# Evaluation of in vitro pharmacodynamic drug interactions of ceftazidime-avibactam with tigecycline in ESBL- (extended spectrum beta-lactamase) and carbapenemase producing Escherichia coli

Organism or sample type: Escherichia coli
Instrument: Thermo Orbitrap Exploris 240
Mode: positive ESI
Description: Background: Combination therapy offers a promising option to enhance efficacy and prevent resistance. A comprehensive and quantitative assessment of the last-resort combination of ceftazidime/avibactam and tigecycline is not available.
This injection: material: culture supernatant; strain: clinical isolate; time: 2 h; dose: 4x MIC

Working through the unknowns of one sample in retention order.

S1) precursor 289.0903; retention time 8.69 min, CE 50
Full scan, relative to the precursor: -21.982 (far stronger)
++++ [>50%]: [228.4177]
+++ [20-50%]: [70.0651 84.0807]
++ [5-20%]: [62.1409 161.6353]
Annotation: The ion is C11H14N4NaO4+. This ion alone may not settle the call. Some main peaks are unassigned, so the spectrum may be mixed.

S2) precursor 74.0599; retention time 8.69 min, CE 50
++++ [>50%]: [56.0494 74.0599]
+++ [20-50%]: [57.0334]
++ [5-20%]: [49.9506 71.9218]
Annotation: The ion is C3H8NO+. May be an in-source fragment.
Peaks:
  56.0494 C3H6N+
  57.0334 C3H5O+
  74.0599 precursor

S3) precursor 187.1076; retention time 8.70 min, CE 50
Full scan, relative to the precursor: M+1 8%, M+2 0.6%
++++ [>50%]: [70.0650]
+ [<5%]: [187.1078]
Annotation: Ion C8H15N2O3+, likely [M+H]+ of C8H14N2O3; structure open. A better scan would help confirm this.
Ranked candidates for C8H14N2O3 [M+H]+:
  Alanyl-proline, CC(N)C(=O)N1CCCC1C(=O)O 0.31
  Methyl prolylglycinate, COC(=O)CNC(=O)C1CCCN1 0.03
  none of these 0.66
Peaks:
  70.0650 C4H8N+
  187.1078 precursor
